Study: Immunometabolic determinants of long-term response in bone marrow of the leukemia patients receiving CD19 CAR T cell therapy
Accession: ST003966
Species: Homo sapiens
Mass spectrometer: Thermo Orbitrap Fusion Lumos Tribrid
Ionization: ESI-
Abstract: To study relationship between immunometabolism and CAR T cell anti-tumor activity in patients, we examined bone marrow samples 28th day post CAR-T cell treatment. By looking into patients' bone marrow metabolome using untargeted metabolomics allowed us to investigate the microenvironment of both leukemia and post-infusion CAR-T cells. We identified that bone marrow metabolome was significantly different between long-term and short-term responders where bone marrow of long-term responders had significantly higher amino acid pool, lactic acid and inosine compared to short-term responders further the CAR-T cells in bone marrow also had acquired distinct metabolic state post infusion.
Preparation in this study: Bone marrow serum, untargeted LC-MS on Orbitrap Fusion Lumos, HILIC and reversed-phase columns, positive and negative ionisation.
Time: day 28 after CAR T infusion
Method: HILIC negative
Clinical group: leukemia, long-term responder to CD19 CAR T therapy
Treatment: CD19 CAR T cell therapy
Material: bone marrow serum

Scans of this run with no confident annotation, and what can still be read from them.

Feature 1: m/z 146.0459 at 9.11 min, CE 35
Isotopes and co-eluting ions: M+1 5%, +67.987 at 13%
41.998 (12, CNO-), 74.024 (4, C2H4NO2- glycinate), 102.056 (100, C4H8NO2- loss of CO2), 128.035 (25, C5H6NO3- loss of H2O), 146.045 (12, C5H8NO4- (precursor))
[M-H]- of C5H9NO4, probably glutamic acid, NC(CCC(=O)O)C(=O)O. Confidence 0.78.
Candidates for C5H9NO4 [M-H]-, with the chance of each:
- glutamic acid, NC(CCC(=O)O)C(=O)O (0.78)
- other (0.22)

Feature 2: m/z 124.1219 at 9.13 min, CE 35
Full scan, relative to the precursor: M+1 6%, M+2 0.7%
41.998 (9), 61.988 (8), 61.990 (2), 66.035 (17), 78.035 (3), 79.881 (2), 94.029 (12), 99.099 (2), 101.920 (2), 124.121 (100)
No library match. No confident formula.

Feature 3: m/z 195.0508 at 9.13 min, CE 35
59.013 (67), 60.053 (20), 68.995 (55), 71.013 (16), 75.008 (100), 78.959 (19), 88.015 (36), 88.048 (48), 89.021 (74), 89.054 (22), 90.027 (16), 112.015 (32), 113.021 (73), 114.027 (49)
Tentatively Gluconic acid, O=C(O)C(O)C(O)C(O)C(O)CO or a related isomer (C6H12O7, [M-H]-). Some main peaks are unassigned, so the spectrum may be mixed. The spectrum may be mixed.

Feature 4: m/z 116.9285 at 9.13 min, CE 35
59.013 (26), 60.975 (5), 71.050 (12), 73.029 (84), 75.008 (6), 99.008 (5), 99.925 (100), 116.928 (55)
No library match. No confident formula. The spectrum may be mixed.

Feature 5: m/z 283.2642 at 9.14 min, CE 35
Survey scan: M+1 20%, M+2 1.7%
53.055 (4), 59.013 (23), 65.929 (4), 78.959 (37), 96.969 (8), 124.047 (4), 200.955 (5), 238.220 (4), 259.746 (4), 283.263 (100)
Ion formula C18H35O2-; adduct and structure open.

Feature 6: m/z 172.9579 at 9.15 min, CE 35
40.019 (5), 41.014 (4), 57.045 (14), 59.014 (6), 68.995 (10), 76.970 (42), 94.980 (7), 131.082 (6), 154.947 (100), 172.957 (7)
Likely inorganic or metal-containing ion. Confidence 0.80.

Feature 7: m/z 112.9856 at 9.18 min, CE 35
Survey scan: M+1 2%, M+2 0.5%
68.995 (100, CF3- loss of CO2)
Tentatively Trifluoroacetic acid, O=C(O)C(F)(F)F or a related isomer (C2HF3O2, [M-H]-). Confidence 0.52.
Candidates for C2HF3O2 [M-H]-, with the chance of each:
- Trifluoroacetic acid, O=C(O)C(F)(F)F (0.49)
- other (0.51)

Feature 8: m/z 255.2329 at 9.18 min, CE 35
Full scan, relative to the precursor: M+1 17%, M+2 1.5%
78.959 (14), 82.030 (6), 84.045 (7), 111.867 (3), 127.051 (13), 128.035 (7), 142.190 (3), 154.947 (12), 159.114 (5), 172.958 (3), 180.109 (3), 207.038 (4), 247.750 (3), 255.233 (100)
Best ion formula, uncertain: C16H31O2-.

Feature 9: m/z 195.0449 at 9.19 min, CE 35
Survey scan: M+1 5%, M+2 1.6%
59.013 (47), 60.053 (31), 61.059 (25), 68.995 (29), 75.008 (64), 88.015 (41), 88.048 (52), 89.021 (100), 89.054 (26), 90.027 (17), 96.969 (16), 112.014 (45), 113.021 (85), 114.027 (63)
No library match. No confident formula. Low-mass fragments fit 75.008 C2H3O3-, 59.013 C2H3O2-.

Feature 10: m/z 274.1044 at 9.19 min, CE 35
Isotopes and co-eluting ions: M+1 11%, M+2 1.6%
59.013 (8, C2H3O2-), 78.959 (8), 82.030 (9, C4H4NO-), 84.045 (19, C4H6NO-), 85.048 (11), 110.044 (9), 127.051 (41, C5H7N2O2-), 128.035 (100, C5H6NO3-), 128.054 (35), 129.038 (77), 145.061 (81, C5H9N2O3-), 146.065 (68), 195.096 (9), 239.086 (10)
Tentatively gamma-Glutamylglutamine, NC(=O)CCC(NC(=O)CCC(N)C(=O)O)C(=O)O or a related isomer (C10H17N3O6, [M-H]-). Confidence 0.59.
Candidates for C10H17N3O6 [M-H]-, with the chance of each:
- gamma-Glutamylglutamine, NC(=O)CCC(NC(=O)CCC(N)C(=O)O)C(=O)O (0.29)
- GEQ dipeptide, NC(CCC(=O)NC(=O)CCC(N)C(=O)O)C(=O)O (0.10)
- other (0.61)

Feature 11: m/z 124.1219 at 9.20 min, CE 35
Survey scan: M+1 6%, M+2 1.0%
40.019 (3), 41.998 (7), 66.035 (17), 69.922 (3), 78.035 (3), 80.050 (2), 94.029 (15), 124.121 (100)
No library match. No confident formula.

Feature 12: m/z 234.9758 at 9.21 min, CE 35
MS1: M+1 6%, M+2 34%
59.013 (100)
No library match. Formula candidates: C6H4ClN2O6- (56% of fragment height). Low-mass fragments fit 59.013 C2H3O2-.

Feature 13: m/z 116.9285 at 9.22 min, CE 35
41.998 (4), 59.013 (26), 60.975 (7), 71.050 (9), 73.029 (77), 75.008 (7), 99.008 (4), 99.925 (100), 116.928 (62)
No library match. No confident formula. The spectrum may be mixed.

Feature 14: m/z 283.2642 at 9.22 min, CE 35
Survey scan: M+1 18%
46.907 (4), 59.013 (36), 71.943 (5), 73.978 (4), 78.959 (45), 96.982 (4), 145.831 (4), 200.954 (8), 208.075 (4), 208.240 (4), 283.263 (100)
Ion formula C18H35O2-; adduct and structure open.

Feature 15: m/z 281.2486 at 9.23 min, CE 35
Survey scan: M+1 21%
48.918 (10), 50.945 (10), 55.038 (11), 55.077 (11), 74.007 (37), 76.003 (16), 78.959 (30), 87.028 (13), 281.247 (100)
Best ion formula, uncertain: C18H33O2-. Some main peaks are unassigned, so the spectrum may be mixed.

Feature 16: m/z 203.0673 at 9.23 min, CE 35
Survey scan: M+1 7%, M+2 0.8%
41.998 (7, CNO-), 44.014 (5, CH2NO-), 59.013 (14, C2H3O2-), 70.030 (4, C3H4NO-), 71.013 (15, C3H3O2-), 74.024 (7, C2H4NO2-), 87.056 (100, C3H7N2O-), 88.040 (62, C3H6NO2-), 115.003 (9, C4H3O4- loss of C3H8N2O), 115.087 (5, C5H11N2O- loss of C2O4), 141.066 (5, C6H9N2O2- loss of CH2O3), 159.077 (9, C6H11N2O3- loss of CO2)
Tentatively Ala-asp, CC(N)C(=O)NC(CC(=O)O)C(=O)O or a related isomer (C7H12N2O5, [M-H]-). Class: Carboxylic acids and derivatives. Confidence 0.70.
Candidates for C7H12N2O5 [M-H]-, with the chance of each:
- Ala-asp, CC(N)C(=O)NC(CC(=O)O)C(=O)O (0.70)
- other (0.30)

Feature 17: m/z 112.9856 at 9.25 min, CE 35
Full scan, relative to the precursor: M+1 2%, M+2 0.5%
68.995 (100, CF3- loss of CO2), 79.957 (6)
Tentatively Trifluoroacetic acid, O=C(O)C(F)(F)F (C2HF3O2, [M-H]-). Confidence 0.65.
Candidates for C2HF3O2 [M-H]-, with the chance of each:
- Trifluoroacetic acid, O=C(O)C(F)(F)F (0.65)
- 2,2-difluoro-2-hydroxyacetyl fluoride, O=C(F)C(O)(F)F (0.08)
- 3,3,4-trifluorodioxetane, FC1OOC1(F)F (0.04)
- other (0.23)

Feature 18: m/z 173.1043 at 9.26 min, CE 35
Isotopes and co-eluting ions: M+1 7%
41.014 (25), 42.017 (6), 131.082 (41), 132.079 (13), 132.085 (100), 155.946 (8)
Ion formula C6H13N4O2-; adduct and structure open. Some main peaks are unassigned, so the spectrum may be mixed.

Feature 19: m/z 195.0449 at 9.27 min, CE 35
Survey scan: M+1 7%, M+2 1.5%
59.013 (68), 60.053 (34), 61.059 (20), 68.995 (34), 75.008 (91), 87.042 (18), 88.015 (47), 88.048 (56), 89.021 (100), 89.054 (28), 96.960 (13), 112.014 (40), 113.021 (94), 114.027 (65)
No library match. No confident formula. Low-mass fragments fit 75.008 C2H3O3-, 59.013 C2H3O2-.

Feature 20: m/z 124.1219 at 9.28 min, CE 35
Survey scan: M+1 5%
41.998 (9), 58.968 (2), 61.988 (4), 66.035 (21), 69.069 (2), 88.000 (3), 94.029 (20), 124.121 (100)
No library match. No confident formula.

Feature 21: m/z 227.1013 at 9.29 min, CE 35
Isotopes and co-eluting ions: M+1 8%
59.013 (17, C2H3O2-), 68.995 (4, CH2NaO2-), 89.024 (19, C3H5O3-), 145.098 (100, C6H13N2O2- loss of C2H3NaO2)
Ion C8H16N2NaO4-, likely [M-H+HCOONa]- of C7H16N2O2; structure open. Another ion of the same compound would help confirm this. Confidence 0.86.

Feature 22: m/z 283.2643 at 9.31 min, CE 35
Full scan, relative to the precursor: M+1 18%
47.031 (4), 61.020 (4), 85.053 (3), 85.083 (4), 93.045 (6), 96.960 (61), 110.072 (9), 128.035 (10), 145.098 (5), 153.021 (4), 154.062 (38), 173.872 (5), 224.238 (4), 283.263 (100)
Ion formula C18H35O2-; adduct and structure open. This scan alone may not settle the call.

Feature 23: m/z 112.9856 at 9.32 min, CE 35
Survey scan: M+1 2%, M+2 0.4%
68.995 (100, CF3- loss of CO2)
[M-H]- of C2HF3O2, probably Trifluoroacetic acid, O=C(O)C(F)(F)F. Class: Carboxylic acids and derivatives. Confidence 0.73.
Candidates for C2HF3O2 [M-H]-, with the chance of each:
- Trifluoroacetic acid, O=C(O)C(F)(F)F (0.73)
- 2,2-difluoro-2-hydroxyacetyl fluoride, O=C(F)C(O)(F)F (0.05)
- 3,3,4-trifluorodioxetane, FC1OOC1(F)F (0.03)
- other (0.19)

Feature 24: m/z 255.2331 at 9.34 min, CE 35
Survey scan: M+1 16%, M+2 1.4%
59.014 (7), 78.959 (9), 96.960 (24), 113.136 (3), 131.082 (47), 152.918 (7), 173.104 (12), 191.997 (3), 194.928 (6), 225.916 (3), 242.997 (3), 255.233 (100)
Ion C16H31O2-, likely [M-H]- of C16H32O2; structure open.

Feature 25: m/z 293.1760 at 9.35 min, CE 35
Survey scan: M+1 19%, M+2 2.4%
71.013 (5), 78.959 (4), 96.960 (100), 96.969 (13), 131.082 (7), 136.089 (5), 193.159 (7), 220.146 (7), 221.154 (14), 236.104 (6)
Ion C17H25O4-, likely [M-H]- of C17H26O4; structure open. Some main peaks are unassigned, so the spectrum may be mixed.

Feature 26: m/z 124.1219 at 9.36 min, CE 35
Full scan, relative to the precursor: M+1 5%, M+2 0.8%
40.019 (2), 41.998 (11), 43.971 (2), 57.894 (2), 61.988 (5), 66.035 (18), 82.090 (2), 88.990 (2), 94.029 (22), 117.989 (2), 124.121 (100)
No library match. No confident formula.

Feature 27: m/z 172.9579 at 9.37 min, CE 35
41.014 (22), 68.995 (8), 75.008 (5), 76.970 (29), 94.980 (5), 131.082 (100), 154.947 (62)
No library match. No confident formula. Losses from the precursor: H2O to 154.947. The spectrum may be mixed.

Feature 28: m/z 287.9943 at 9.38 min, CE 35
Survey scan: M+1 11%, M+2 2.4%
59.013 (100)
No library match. Formula candidates: C8H8N3O5P2- (47% of fragment height). Low-mass fragments fit 59.013 C2H3O2-.

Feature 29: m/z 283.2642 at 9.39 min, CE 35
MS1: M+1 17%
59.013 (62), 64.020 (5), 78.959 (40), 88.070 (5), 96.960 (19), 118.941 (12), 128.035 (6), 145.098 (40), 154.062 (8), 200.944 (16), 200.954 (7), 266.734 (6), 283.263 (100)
Ion C18H35O2-, likely [M-H]- of C18H36O2; structure open.
